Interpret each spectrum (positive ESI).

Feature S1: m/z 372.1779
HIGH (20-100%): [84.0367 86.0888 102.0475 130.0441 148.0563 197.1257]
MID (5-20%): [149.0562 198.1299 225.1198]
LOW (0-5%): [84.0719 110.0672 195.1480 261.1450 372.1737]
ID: Best ion formula, uncertain: C16H26N3O7+. Much of the strong signal is not assigned to this ion. tR 2.1 min.

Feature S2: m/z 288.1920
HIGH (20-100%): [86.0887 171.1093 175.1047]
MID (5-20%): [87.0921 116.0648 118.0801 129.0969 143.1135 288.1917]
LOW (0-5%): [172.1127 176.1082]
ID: Best ion formula, uncertain: C13H26N3O4+. A better scan would help confirm this. Much of the strong signal is not assigned to this ion. tR 2.0 min.

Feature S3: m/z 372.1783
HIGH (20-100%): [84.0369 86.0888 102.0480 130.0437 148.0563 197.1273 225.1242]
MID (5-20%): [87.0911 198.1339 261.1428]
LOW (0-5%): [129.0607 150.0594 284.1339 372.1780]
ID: Best ion formula, uncertain: C16H26N3O7+. tR 2.0 min.

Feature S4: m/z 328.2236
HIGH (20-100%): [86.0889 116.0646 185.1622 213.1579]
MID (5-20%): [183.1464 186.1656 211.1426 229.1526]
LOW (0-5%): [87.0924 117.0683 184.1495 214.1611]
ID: Ion formula C16H30N3O4+; adduct and structure open. A better scan would help confirm this. Much of the strong signal is not assigned to this ion. tR 2.1 min.

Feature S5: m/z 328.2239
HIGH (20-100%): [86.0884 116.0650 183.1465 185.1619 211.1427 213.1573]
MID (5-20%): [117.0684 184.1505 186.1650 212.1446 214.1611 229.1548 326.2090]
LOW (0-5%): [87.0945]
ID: Ion formula C16H30N3O4+; adduct and structure open. A better scan would help confirm this. tR 2.0 min.

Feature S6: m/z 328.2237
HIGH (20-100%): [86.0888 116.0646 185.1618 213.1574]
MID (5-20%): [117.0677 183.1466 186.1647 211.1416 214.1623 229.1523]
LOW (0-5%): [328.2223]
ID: Best ion formula, uncertain: C16H30N3O4+. A better scan would help confirm this. Much of the strong signal is not assigned to this ion. tR 2.2 min.

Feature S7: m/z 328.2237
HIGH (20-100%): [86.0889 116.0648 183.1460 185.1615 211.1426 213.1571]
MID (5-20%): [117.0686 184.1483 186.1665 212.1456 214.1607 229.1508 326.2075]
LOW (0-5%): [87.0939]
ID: Ion formula C16H30N3O4+; adduct and structure open. A better scan would help confirm this. Much of the strong signal is not assigned to this ion. tR 2.0 min.

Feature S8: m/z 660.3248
HIGH (20-100%): [86.0892 244.0928 288.1909 306.1199 [C13H16N5O4+] 660.3235 [C27H46N7O12+ (precursor)]]
MID (5-20%): [133.0558 171.1088 244.1286 278.1259 289.1940 391.1471 419.2050 513.2743 [C20H41N4O11+] 657.3307]
ID: Ion C27H46N7O12+, likely [M+H]+ of C27H45N7O12; structure open. A better scan would help confirm this. tR 2.1 min.

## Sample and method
Source given for the study: Homo sapiens
Acquired on: maXis
Sample: material: culture supernatant; extract: SPE, 100% methanol elution; method: C18 reverse phase, positive ESI, maXis Impact HD; strain: Bacteroides sp. 3 1 19; medium: tryptic soy broth; setting: aerobic
Dataset: HMP cultures full set
